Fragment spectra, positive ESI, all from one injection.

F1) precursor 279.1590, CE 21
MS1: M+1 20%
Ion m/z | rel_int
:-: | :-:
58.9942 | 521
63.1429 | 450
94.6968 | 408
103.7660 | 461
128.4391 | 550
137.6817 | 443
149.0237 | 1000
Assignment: Composition C16H23O4+; not identified further. This scan alone may not settle the call. Some main peaks are unassigned, so the spectrum may be mixed. RT = 4.1 min

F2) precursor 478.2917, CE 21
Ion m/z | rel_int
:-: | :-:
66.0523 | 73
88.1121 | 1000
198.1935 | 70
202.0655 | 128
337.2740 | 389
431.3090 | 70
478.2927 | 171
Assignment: Probably LPE 18:2, C23H44NO7P, as [M+H]+. This scan alone may not settle the call. Confidence 0.75. The spectrum may be mixed. RT = 4.3 min.
Fragment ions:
m/z 88.1121 C5H14N+
m/z 337.2740 C21H37O3+ (loss of C2H8NO4P)
m/z 478.2927 C23H45NO7P+ (precursor)

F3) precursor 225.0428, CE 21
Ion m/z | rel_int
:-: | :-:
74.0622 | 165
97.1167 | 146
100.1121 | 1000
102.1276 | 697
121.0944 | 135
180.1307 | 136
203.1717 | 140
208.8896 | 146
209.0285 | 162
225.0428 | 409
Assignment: Formula: undetermined. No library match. The spectrum may be mixed. RT = 4.3 min

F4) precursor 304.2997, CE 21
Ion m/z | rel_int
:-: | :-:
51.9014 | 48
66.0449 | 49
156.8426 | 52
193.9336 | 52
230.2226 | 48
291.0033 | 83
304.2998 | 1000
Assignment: Composition C21H38N+; not identified further. This scan alone may not settle the call. RT = 4.0 min

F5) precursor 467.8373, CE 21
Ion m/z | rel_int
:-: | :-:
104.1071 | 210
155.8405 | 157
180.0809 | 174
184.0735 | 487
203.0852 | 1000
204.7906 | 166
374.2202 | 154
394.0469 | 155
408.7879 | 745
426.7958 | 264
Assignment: Reads as inorganic or metal-containing ion. This scan alone may not settle the call. Confidence 0.78. The spectrum may be mixed. RT = 4.1 min

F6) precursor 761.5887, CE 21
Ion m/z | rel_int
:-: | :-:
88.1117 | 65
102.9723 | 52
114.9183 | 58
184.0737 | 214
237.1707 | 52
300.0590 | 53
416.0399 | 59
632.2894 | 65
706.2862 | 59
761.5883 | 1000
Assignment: Tentative composition C42H83NO8P+. The selected precursor is its M+1 isotope peak. The spectrum may be mixed. RT = 4.3 min

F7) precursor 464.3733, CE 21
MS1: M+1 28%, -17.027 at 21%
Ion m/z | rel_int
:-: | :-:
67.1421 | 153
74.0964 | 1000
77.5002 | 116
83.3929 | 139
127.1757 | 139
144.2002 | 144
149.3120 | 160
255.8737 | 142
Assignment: Tentative composition C28H50NO4+. This scan alone may not settle the call. Confidence 0.83. RT = 4.1 min.
Fragment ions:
m/z 74.0964 C4H12N+

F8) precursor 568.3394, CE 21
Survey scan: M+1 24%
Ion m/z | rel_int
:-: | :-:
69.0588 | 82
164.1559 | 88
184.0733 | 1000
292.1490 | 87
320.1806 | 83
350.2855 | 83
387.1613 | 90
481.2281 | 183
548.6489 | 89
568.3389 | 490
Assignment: Tentatively the lipid LPC 22:6 (C30H50NO7P, [M+H]+). Confidence 0.69. RT = 4.2 min.
Fragment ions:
m/z 184.0733 C5H15NO4P+
m/z 568.3389 C30H51NO7P+ (precursor)

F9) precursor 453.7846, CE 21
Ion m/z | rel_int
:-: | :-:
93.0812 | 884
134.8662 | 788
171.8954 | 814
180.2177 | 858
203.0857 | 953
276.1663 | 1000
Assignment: Reads as inorganic or metal-containing ion. This scan alone may not settle the call. Confidence 0.78. RT = 4.2 min

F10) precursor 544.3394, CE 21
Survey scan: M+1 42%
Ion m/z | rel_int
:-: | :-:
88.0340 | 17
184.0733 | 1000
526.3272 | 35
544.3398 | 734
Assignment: Tentatively the lipid LPC 20:4 (C28H50NO7P, [M+H]+). Confidence 0.54. RT = 4.3 min.
Fragment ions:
m/z 184.0733 C5H15NO4P+
m/z 544.3398 C28H51NO7P+ (precursor)

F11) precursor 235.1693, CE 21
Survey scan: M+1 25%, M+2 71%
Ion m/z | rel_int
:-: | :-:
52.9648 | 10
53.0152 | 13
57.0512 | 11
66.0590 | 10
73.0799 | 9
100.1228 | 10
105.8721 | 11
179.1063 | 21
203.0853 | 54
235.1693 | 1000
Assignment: Tentative composition C15H23O2+. This scan alone may not settle the call. RT = 4.0 min

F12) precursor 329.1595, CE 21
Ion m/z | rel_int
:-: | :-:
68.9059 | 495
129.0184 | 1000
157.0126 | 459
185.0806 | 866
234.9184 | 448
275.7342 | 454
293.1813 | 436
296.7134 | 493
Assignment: Tentative composition C16H25O7+. RT = 4.1 min

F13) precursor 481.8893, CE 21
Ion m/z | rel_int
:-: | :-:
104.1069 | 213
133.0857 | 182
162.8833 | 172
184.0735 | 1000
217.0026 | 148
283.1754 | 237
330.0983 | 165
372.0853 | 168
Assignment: Formula: undetermined. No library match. RT = 4.2 min

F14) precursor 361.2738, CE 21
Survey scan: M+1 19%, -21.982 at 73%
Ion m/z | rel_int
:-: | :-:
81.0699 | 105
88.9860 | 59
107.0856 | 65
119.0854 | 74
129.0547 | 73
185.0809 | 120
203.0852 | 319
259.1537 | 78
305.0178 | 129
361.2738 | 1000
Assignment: Composition C23H37O3+; not identified further. This scan alone may not settle the call. RT = 4.3 min

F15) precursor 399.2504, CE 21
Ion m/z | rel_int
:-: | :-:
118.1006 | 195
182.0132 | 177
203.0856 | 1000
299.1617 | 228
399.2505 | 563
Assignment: Tentative composition C18H40O7P+. This scan alone may not settle the call. RT = 4.3 min

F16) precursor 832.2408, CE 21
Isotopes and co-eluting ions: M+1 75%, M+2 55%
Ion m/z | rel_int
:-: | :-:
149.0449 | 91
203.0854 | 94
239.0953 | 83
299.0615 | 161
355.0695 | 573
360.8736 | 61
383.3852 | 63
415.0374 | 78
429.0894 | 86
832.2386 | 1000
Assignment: Reads as siloxane background ion. This scan alone may not settle the call. Confidence 0.93. RT = 4.2 min

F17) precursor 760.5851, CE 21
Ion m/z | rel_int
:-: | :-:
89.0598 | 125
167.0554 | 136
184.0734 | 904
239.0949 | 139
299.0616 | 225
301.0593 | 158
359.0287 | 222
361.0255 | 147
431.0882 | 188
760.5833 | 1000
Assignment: C42H83NO8P+; most likely C42H82NO8P as [M+H]+. No structure assigned. The spectrum may be mixed. RT = 4.3 min

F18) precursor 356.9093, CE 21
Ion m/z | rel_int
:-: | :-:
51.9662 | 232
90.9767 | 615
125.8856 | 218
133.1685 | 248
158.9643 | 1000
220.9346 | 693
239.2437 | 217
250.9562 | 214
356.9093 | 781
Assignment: Reads as inorganic or metal-containing ion. Confidence 0.80. RT = 4.4 min

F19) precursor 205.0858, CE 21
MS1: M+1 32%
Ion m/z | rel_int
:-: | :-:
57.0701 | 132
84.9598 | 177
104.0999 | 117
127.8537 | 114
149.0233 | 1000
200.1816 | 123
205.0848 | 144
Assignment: Precursor loses C4H8 to 149.0233. Formula: undetermined. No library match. RT = 4.4 min

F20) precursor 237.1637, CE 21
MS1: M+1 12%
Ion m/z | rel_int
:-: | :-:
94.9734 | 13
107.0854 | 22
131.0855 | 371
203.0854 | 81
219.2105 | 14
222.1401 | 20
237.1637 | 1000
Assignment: Tentative composition C18H21+. Confidence 0.78. RT = 4.3 min.
Fragment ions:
m/z 107.0854 C8H11+ (loss of C10H10)
m/z 131.0855 C10H11+ (loss of C8H10)
m/z 237.1637 C18H21+ (precursor)

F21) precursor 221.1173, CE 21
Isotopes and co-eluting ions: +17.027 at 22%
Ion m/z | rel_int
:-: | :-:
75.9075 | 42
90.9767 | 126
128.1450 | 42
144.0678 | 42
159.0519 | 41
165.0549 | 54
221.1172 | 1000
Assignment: Composition C13H17O3+; not identified further. This scan alone may not settle the call. RT = 4.3 min

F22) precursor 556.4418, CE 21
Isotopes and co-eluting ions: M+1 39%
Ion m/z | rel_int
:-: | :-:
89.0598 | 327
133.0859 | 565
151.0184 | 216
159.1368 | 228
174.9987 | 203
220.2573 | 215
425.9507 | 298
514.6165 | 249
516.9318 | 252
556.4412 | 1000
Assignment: [M+NH4]+ of C28H58O9; a weak lead is Octaethylene glycol monododecyl ether, CCCCCCCCCCCCOCCOCCOCCOCCOCCOCCOCCOCCO or something close to it. RT = 4.4 min

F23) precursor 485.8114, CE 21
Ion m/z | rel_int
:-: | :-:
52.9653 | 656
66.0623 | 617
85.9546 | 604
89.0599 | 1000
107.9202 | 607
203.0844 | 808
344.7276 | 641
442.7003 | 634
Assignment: Reads as inorganic or metal-containing ion. This scan alone may not settle the call. Confidence 0.78. RT = 4.2 min

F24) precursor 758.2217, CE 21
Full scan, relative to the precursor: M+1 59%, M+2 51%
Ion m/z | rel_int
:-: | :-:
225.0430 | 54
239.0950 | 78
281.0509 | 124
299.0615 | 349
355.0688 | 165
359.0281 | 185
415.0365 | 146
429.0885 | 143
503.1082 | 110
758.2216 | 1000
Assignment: Formula: undetermined. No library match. RT = 4.1 min

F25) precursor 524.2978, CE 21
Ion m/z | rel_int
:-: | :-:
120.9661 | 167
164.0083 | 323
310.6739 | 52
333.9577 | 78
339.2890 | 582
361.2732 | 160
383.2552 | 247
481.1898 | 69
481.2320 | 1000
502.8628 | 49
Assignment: Tentative composition C24H47NO9P+. The spectrum may be mixed. RT = 4.3 min

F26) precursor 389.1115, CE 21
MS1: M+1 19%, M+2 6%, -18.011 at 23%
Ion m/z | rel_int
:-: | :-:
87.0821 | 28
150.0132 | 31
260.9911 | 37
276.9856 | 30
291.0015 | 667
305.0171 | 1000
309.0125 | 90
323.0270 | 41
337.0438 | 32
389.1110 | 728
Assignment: Reads as metal adduct ion. Confidence 0.75. RT = 4.1 min

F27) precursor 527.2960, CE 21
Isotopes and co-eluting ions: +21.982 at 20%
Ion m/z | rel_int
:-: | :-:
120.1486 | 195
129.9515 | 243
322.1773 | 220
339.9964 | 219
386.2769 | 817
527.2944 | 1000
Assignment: Tentative composition C27H45NO7P+. The selected precursor is its M+1 isotope peak. RT = 4.0 min

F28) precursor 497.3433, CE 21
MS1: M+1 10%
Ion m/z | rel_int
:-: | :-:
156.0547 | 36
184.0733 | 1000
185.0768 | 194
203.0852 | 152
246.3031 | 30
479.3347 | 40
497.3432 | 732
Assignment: Composition C24H51NO7P+; not identified further. The selected precursor is its M+1 isotope peak. Confidence 0.98. RT = 4.4 min

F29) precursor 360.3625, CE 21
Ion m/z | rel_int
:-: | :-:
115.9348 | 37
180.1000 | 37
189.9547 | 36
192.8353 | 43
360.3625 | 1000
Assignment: Tentative composition C25H46N+. RT = 4.4 min

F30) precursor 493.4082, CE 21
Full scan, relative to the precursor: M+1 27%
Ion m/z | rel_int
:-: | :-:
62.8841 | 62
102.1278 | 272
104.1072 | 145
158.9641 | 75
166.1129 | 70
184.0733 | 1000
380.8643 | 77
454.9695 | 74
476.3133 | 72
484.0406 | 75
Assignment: Formula: undetermined. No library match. RT = 4.0 min

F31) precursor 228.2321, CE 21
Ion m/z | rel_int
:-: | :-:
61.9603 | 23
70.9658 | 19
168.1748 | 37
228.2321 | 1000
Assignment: Tentative composition C14H30NO+. RT = 4.4 min

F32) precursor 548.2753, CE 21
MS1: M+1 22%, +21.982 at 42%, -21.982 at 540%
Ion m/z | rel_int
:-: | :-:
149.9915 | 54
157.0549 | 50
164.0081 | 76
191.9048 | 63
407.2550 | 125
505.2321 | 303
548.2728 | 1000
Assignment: Tentatively the lipid LPE 22:6 (C27H44NO7P, [M+Na]+). Confidence 0.64. RT = 4.2 min.
Fragment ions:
m/z 149.9915 C5H3NaO4+•
m/z 164.0081 C2H8NNaO4P+
m/z 407.2550 C25H36NaO3+ (loss of C2H8NO4P)
m/z 505.2321 C25H39NaO7P+ (loss of C2H5N)
m/z 548.2728 C27H44NNaO7P+ (precursor)

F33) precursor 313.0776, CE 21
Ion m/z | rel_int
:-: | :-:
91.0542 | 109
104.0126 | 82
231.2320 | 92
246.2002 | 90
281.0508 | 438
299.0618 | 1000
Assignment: Precursor loses CH4O to 281.0508. Formula: undetermined. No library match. The spectrum may be mixed. RT = 4.0 min

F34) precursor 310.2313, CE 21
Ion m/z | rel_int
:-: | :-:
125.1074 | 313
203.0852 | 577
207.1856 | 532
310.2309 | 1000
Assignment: Tentative composition C17H32N3S+. This scan alone may not settle the call. Confidence 0.72. The spectrum may be mixed. RT = 4.1 min.
Fragment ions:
m/z 125.1074 C7H13N2+ (loss of C10H19NS)
m/z 207.1856 C13H23N2+ (loss of C4H9NS)
m/z 310.2309 C17H32N3S+ (precursor)

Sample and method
Species: Homo sapiens; human cytomegalovirus
MS platform: Thermo Orbitrap Exploris 240
Sample: treatment: HCMV infection with phosphonoacetic acid; method: positive mode, reversed phase C18; dose: 100 ug/mL; time: 72 hours post infection; strain: primary human foreskin fibroblasts (HFF); material: cultured primary fibroblast cells
Study: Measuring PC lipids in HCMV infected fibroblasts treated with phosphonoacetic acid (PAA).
